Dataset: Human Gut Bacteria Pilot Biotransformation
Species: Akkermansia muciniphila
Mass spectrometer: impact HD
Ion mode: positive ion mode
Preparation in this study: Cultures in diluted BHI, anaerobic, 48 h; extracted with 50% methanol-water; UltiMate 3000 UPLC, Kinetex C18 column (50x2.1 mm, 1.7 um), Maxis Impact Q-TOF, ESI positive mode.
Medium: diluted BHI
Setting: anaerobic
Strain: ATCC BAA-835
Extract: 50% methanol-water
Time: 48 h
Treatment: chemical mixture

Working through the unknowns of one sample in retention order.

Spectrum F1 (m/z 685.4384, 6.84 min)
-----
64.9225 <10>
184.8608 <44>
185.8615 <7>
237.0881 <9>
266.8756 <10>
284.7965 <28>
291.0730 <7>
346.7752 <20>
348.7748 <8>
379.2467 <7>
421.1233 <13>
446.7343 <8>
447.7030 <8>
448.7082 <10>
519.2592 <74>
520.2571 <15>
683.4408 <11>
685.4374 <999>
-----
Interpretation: Ion formula probably C42H63NaO4P+. This ion alone may not settle the call.

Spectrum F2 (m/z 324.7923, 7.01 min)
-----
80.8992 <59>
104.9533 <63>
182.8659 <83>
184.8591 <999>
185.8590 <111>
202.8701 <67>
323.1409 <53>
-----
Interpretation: Reads as inorganic or metal-containing ion. Estimated probability 0.80.

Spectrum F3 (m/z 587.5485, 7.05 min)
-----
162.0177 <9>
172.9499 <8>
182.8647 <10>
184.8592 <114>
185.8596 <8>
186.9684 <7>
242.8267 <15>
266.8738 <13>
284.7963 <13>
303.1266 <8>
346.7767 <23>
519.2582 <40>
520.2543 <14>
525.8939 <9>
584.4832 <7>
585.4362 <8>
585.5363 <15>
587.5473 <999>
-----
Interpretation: Reads as inorganic or metal-containing ion. Estimated probability 0.80.

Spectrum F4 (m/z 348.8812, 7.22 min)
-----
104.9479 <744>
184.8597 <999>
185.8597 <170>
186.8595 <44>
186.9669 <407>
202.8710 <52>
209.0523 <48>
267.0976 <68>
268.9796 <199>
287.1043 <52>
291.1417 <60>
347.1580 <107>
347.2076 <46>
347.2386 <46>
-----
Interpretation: Reads as inorganic or metal-containing ion. Estimated probability 0.80.

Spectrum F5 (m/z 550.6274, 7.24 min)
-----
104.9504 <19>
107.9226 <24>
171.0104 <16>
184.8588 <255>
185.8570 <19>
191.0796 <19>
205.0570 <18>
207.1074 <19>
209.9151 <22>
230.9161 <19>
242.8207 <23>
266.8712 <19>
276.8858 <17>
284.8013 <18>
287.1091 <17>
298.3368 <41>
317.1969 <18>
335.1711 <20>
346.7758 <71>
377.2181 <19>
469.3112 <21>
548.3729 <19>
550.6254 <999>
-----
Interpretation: Reads as inorganic or metal-containing ion. This scan alone may not settle the call. Estimated probability 0.78.

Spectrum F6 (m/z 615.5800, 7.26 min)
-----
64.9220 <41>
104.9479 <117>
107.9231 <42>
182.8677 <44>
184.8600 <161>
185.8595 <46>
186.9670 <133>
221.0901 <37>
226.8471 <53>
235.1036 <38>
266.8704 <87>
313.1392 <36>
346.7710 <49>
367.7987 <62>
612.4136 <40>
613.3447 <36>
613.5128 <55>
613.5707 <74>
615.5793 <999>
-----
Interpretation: Reads as inorganic or metal-containing ion. Estimated probability 0.80.

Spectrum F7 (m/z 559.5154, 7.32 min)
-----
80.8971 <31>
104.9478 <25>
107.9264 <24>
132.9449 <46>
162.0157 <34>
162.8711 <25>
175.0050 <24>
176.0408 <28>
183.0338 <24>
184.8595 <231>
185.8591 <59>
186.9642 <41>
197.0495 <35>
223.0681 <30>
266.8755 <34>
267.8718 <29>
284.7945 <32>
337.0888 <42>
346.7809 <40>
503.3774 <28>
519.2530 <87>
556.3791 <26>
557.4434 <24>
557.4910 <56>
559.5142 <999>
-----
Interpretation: Reads as inorganic or metal-containing ion. This scan alone may not settle the call. Estimated probability 0.77.

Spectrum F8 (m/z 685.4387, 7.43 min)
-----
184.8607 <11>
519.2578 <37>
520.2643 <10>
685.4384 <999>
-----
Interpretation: Ion formula probably C42H63NaO4P+. This ion alone may not settle the call.

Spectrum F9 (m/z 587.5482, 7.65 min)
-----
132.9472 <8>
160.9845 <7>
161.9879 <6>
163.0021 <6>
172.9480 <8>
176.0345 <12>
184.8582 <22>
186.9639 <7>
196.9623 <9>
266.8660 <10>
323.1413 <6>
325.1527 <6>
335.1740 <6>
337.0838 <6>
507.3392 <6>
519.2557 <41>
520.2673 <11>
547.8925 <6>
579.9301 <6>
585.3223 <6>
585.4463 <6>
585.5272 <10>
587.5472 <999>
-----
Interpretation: Reads as inorganic or metal-containing ion. This scan alone may not settle the call. Estimated probability 0.78.

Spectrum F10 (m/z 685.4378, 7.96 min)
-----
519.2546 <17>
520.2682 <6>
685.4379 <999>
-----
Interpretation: Ion formula probably C42H63NaO4P+. This ion alone may not settle the call.

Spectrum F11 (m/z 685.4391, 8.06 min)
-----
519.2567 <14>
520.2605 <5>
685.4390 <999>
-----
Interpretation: Ion formula probably C42H63NaO4P+. This ion alone may not settle the call.

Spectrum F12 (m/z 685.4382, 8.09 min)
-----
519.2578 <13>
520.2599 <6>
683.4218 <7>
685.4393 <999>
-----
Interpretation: The ion is C42H63NaO4P+. This ion alone may not settle the call.

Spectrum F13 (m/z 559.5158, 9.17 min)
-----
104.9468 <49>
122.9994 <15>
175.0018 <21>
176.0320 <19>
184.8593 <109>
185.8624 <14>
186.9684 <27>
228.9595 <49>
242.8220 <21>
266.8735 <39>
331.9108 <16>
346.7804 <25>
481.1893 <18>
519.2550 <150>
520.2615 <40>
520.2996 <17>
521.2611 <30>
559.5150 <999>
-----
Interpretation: Reads as inorganic or metal-containing ion. Estimated probability 0.80.

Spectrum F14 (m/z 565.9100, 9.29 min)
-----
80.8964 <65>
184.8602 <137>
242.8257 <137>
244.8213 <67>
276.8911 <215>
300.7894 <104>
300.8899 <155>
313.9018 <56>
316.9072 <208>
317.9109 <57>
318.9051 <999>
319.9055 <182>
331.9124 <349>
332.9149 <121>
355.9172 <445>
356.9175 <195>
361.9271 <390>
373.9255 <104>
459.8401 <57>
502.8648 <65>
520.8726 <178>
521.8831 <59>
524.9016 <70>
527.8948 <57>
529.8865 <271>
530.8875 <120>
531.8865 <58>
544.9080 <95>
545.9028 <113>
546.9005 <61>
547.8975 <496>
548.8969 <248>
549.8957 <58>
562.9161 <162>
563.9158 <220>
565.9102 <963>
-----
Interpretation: Reads as inorganic or metal-containing ion. Estimated probability 0.80.

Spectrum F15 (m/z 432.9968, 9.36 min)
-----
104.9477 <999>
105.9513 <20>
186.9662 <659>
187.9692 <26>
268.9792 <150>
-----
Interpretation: Reads as inorganic or metal-containing ion. Estimated probability 0.80.

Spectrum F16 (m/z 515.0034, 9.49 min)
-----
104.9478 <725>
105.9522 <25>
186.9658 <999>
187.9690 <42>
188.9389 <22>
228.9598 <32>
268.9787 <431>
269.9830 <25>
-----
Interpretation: Reads as inorganic or metal-containing ion. Estimated probability 0.80.
